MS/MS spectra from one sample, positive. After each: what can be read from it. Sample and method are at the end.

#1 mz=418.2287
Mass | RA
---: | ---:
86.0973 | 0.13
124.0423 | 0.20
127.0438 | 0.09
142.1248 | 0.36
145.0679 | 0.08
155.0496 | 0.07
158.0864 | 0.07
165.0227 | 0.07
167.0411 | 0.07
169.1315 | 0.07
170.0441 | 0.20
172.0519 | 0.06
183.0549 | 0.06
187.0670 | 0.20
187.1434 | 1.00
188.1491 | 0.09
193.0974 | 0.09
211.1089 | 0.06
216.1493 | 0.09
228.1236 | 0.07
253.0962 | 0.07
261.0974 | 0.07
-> Ion C17H32N5O7+, likely [M+H]+ of C17H31N5O7; structure open. A better scan would help confirm this. Confidence 0.90. Retention 139 s.
Peak assignments: 86.0973 C5H12N+; 155.0496 C11H7O+; 170.0441 C7H8NO4+; 183.0549 C11H7N2O+; 187.1434 C9H19N2O2+; 193.0974 C10H13N2O2+; 211.1089 C10H15N2O3+; 216.1493 C13H18N3+; 261.0974 C11H17O7+ (C6H15N5 lost)

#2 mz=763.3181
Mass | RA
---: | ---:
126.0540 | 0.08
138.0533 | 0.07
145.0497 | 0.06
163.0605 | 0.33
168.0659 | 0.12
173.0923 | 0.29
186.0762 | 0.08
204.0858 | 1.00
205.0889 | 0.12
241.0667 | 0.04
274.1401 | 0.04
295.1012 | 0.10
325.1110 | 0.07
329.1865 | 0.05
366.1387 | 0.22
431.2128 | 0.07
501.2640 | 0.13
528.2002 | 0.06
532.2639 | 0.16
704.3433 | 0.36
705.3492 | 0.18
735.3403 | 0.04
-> Low-mass fragments fit 173.0923 C7H13N2O3+, 168.0659 C8H10NO3+. Retention 154 s.

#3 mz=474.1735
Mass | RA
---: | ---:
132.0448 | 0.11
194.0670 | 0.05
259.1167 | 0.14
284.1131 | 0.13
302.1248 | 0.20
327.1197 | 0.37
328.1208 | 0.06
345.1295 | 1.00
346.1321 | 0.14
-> Likely Folinic acid, Nc1nc(=O)c2c([nH]1)NCC(CNc1ccc(C(=O)NC(CCC(=O)O)C(=O)O)cc1)N2C=O (C20H23N7O7, [M+H]+). Class: Carboxylic acids and derivatives. Confidence 0.74. Retention 158 s.
Chance of each structure for C20H23N7O7 [M+H]+: Folinic acid, Nc1nc(=O)c2c([nH]1)NCC(CNc1ccc(C(=O)NC(CCC(=O)O)C(=O)O)cc1)N2C=O 74%; CN1C(=O)c2nc(N)nc(=O)n2CC1CNc1ccc(C(=O)NC(CCC(=O)O)C(=O)O)cc1 5%; 10-Formyltetrahydrofolate, Nc1nc2c(c(=O)[nH]1)NC(CN(C=O)c1ccc(C(=O)NC(CCC(=O)O)C(=O)O)cc1)CN2 3%; not listed 18%
Peak assignments: 132.0448 C8H6NO+; 345.1295 C15H17N6O4+ (C5H7NO3 lost)

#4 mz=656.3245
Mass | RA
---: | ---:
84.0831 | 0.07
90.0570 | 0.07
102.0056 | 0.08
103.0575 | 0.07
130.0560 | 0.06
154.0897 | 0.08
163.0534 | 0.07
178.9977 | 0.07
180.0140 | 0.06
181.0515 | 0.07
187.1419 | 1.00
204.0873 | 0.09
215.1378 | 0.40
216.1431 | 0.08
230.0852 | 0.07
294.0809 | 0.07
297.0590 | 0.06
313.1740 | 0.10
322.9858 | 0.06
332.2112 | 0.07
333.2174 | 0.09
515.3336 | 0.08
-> No annotation. Retention 159 s.

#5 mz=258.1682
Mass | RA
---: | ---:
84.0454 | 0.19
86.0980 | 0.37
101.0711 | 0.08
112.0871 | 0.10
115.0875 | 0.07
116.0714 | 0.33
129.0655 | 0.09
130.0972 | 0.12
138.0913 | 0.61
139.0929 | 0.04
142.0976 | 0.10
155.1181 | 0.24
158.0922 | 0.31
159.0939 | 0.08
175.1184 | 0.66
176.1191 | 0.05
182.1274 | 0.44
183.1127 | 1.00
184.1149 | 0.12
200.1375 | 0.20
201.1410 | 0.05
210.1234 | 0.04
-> Low-mass fragments fit 112.0871 C5H10N3+. Retention 159 s.

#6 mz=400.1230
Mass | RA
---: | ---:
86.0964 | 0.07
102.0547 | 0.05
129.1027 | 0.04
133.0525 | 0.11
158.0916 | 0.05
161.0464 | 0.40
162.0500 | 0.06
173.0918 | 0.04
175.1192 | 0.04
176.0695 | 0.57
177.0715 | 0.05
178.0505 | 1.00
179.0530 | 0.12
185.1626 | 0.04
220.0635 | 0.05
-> Low-mass fragments fit 102.0547 C4H8NO2+, 86.0964 C5H12N+. Retention 161 s.

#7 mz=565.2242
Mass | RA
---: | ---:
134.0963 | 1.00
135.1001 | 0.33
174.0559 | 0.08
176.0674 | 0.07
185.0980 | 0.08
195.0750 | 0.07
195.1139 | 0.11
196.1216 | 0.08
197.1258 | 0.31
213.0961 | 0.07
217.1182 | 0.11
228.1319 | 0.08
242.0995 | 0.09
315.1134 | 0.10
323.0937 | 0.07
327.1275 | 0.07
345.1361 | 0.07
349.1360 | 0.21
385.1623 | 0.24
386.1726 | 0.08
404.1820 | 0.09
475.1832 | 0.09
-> Precursor loses C6H12O6 to 385.1623. Low-mass fragments fit 134.0963 C9H12N+. Retention 162 s.

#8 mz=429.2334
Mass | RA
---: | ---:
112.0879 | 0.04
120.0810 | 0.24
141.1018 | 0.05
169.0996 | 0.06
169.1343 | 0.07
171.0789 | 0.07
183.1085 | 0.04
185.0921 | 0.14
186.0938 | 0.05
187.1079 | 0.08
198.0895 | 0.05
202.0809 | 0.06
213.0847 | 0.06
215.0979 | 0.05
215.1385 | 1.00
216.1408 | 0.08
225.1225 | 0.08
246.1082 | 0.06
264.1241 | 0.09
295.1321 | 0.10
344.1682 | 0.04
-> Best ion formula, uncertain: C19H33N4O7+. Confidence 0.54. Retention 166 s.
Peak assignments: 120.0810 C8H10N+; 141.1018 C7H13N2O+; 169.1343 C9H17N2O+; 183.1085 C4H15N4O4+; 185.0921 C8H13N2O3+; 187.1079 C8H15N2O3+; 215.0979 C4H15N4O6+; 215.1385 C10H19N2O3+; 225.1225 C11H17N2O3+; 246.1082 C9H16N3O5+ (C10H17NO2 lost); 264.1241 C14H18NO4+ (C5H15N3O3 lost); 295.1321 C17H17N3O2+•

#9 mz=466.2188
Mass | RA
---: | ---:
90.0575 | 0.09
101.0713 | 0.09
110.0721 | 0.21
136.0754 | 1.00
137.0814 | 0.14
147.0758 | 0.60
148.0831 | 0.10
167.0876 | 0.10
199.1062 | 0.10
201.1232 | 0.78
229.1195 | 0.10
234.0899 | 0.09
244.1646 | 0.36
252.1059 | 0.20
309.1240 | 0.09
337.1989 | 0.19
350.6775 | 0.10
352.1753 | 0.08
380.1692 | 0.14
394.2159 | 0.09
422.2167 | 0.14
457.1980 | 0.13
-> Low-mass fragments fit 147.0758 C5H11N2O3+, 101.0713 C4H9N2O+. Retention 177 s.

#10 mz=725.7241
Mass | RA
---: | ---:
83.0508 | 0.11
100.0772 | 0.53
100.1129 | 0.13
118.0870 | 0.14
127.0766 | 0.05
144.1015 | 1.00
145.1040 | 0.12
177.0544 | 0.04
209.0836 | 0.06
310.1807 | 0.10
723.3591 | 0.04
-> Low-mass fragments fit 118.0870 C5H12NO2+, 100.1129 C6H14N+. Retention 179 s.

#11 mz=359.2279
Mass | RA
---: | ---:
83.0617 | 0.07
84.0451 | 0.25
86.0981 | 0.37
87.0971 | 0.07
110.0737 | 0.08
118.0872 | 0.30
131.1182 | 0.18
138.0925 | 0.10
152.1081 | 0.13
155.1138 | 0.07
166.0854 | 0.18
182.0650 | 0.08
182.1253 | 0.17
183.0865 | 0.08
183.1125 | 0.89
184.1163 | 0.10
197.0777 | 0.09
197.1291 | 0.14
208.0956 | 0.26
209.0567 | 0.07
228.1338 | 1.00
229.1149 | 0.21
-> Ion C16H31N4O5+, likely [M+H]+ of C16H30N4O5; structure open. A better scan would help confirm this. Confidence 0.81. Retention 182 s.
Chance of each structure for C16H30N4O5 [M+H]+: Gln-Val-Leu, CC(C)CC(NC(=O)C(NC(=O)C(N)CCC(N)=O)C(C)C)C(=O)O 23%; Gln-Val-Ile, CCC(C)C(NC(=O)C(NC(=O)C(N)CCC(N)=O)C(C)C)C(=O)O 6%; not listed 71%
Peak assignments: 84.0451 C4H6NO+; 118.0872 C5H12NO2+; 131.1182 C6H15N2O+; 183.1125 C9H15N2O2+ (C7H16N2O3 lost); 197.1291 C10H17N2O2+ (C6H14N2O3 lost); 228.1338 C10H18N3O3+ (C6H13NO2 lost)

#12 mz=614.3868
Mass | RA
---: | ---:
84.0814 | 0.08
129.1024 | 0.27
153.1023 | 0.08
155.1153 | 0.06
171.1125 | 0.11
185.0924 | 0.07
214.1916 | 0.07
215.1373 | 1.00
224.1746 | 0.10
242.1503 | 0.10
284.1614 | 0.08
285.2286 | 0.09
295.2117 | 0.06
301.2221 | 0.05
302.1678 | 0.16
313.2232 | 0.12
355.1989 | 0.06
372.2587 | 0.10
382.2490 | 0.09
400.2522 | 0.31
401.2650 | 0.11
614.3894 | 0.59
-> Best ion formula, uncertain: C28H52N7O8+. Confidence 0.69. Retention 187 s.
Peak assignments: 84.0814 C5H10N+; 129.1024 C6H13N2O+; 153.1023 C8H13N2O+; 171.1125 C8H15N2O2+; 185.0924 C8H13N2O3+; 214.1916 C11H24N3O+; 242.1503 C11H20N3O3+; 285.2286 C14H29N4O2+; 302.1678 C8H24N5O7+; 313.2232 C15H29N4O3+; 355.1989 C16H27N4O5+; 400.2522 C13H34N7O7+; 401.2650 C20H37N2O6+; 614.3894 C28H52N7O8+ precursor

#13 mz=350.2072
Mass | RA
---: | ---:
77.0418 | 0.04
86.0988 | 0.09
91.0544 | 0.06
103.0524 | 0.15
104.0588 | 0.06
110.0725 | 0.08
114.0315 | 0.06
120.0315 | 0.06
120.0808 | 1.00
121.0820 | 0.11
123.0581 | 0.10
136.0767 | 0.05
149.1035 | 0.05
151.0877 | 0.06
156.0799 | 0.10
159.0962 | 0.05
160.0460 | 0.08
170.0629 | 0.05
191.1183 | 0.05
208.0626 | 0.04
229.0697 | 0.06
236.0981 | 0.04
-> Ion C18H28N3O4+, likely [M+H]+ of C18H27N3O4; structure open. Confidence 0.88. Retention 195 s.
Chance of each structure for C18H27N3O4 [M+H]+: Phe-Ala-Ile, CCC(C)C(NC(=O)C(C)NC(=O)C(N)Cc1ccccc1)C(=O)O 23%; Phe-Leu-Ala, CC(C)CC(NC(=O)C(N)Cc1ccccc1)C(=O)NC(C)C(=O)O 8%; Phe-Ala-Leu, CC(C)CC(NC(=O)C(C)NC(=O)C(N)Cc1ccccc1)C(=O)O 4%; Phe-Ile-Ala, CCC(C)C(NC(=O)C(N)Cc1ccccc1)C(=O)NC(C)C(=O)O 4%; not listed 61%
Peak assignments: 91.0544 C7H7+; 120.0808 C8H10N+; 136.0767 C8H10NO+; 151.0877 C8H11N2O+ (C10H17NO3 lost); 191.1183 C11H15N2O+ (C7H13NO3 lost)

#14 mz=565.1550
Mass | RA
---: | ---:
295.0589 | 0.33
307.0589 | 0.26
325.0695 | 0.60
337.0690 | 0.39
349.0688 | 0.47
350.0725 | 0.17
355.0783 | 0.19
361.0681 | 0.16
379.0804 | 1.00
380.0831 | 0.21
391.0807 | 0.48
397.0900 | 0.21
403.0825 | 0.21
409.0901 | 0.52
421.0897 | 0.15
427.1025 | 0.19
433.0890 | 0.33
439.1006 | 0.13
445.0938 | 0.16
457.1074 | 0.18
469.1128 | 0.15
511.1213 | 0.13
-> Best ion formula, uncertain: C26H29O14+. A better scan would help confirm this. Retention 201 s.

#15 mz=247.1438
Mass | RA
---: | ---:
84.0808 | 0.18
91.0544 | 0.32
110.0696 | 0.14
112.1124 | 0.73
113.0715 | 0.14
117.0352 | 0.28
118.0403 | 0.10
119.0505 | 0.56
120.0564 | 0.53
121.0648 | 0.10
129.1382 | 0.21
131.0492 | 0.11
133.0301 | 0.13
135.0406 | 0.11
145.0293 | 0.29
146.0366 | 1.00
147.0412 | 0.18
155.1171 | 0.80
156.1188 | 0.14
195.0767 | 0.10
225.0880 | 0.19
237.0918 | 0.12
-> Low-mass fragments fit 121.0648 C8H9O+, 113.0715 C5H9N2O+, 112.1124 C7H14N+, 91.0544 C7H7+, 84.0808 C5H10N+. Commonly read as 91.0544 (benzyl or tropylium), 84.0808 (lysine or pipecolate immonium), though other structures fit. Retention 204 s.

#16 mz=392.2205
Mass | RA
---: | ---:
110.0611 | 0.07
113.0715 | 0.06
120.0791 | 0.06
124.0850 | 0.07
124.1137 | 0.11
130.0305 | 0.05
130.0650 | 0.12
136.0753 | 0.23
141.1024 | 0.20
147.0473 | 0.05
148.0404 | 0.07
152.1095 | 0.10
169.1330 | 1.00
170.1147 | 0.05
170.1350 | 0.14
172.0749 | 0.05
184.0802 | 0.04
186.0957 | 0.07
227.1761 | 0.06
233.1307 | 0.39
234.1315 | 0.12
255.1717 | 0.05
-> Ion C17H34N3O5S+, likely [M+H]+ of C17H33N3O5S; structure open. Confidence 0.75. Retention 204 s.
Peak assignments: 113.0715 C5H9N2O+; 130.0650 C9H8N+; 136.0753 C8H10NO+; 141.1024 C7H13N2O+; 147.0473 C6H11O2S+; 169.1330 C9H17N2O+; 172.0749 C11H10NO+; 186.0957 C9H16NOS+; 227.1761 C12H23N2O2+ (C5H11NO3S lost); 255.1717 C13H23N2O3+ (C4H11NO2S lost)

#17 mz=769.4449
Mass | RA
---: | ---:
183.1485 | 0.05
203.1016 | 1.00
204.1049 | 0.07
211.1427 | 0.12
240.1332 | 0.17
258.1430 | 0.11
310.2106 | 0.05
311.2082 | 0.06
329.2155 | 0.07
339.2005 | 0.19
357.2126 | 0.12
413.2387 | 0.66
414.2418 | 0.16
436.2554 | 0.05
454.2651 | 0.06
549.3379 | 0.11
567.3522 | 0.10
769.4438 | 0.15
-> Best ion formula, uncertain: C35H61N8O11+. Confidence 0.69. Retention 209 s.
Peak assignments: 183.1485 C10H19N2O+; 211.1427 C9H17N5O+•; 258.1430 C9H18N6O3+•; 311.2082 C15H27N4O3+; 329.2155 C10H29N6O6+; 769.4438 C35H61N8O11+ precursor

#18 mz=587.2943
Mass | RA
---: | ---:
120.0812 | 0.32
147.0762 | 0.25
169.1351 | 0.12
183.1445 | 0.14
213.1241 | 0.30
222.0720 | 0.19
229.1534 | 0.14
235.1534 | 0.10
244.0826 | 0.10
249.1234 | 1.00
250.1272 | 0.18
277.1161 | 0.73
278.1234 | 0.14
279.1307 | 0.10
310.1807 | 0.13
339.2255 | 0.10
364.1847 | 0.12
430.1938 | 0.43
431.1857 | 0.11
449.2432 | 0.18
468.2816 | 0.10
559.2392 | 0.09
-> Low-mass fragments fit 147.0762 C5H11N2O3+, 120.0812 C8H10N+. Commonly read as 120.0812 (phenylalanine immonium), though other structures fit. Retention 209 s.

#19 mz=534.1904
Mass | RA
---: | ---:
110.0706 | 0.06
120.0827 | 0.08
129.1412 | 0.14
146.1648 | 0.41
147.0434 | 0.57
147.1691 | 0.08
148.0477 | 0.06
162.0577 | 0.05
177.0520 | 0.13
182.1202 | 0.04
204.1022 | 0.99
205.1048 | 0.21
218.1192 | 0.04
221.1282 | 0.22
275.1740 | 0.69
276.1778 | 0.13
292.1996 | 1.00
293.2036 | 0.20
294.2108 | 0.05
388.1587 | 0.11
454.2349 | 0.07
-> Ion C25H32N3O8S+, likely [M+H]+ of C25H31N3O8S; structure open. Confidence 0.89. Retention 211 s.
Chance of each structure for C25H31N3O8S [M+H]+: O=C(C=Cc1ccc(O)cc1)NCCCCNCCCNC(=O)C=Cc1ccc(O)c(OS(=O)(=O)O)c1 (in silico) 12%; O=C(C=Cc1ccc(O)cc1)NCCCCNCCCNC(=O)C=Cc1ccc(OS(=O)(=O)O)c(O)c1 (in silico) 5%; not listed 83%
Peak assignments: 110.0706 C5H8N3+; 146.1648 C7H20N3+; 147.0434 C9H7O2+; 162.0577 C6H12NO2S+; 204.1022 C12H14NO2+; 221.1282 C12H17N2O2+; 388.1587 C21H26NO4S+ (C4H6N2O4 lost); 454.2349 C25H32N3O5+ (SO3 lost)

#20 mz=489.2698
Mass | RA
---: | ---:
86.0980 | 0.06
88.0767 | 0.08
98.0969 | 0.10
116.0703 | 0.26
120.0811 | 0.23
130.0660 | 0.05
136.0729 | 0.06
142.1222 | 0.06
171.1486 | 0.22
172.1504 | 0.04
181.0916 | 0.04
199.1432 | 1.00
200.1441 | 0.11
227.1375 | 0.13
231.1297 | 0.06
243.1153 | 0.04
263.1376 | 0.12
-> Best ion formula, uncertain: C25H37N4O6+. Retention 217 s.

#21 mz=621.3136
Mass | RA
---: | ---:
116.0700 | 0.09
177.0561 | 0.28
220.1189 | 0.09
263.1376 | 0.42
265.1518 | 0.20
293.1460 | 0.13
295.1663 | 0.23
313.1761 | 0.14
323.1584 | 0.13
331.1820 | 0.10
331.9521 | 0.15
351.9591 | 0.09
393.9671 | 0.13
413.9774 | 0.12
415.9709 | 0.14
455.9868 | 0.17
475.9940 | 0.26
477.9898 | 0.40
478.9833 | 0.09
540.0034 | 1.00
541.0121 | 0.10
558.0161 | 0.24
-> Low-mass fragments fit 116.0700 C5H10NO2+. Retention 218 s.

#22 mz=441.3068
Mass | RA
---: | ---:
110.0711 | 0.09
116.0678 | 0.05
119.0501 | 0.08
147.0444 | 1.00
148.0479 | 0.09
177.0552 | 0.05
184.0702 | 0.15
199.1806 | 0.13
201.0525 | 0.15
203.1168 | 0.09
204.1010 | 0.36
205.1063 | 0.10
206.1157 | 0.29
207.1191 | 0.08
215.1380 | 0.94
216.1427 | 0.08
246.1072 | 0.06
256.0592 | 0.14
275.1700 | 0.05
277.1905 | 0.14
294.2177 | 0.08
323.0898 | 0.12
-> Ion C22H41N4O5+, likely [M+H]+ of C22H40N4O5; structure open. A better scan would help confirm this. Confidence 0.70. Retention 222 s.
Peak assignments: 110.0711 C5H8N3+; 119.0501 C8H7O+; 147.0444 C9H7O2+; 177.0552 C10H9O3+; 199.1806 C11H23N2O+; 201.0525 C10H7N3O2+•; 277.1905 C16H25N2O2+ (C6H16N2O3 lost); 294.2177 C16H28N3O2+ (C6H13NO3 lost)

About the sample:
Organism: Mus musculus
MS platform: maXis
Sample: material: caecum; treatment: gavage of Taurocholic acid; extract: methanol-water (7:3); method: C18 reverse phase, ESI positive, maXis Impact HD; background: antibiotic treated (ampicillin, vancomycin, neomycin, metronidazole); health: healthy
Project: Antibiotic Mice All Tissue
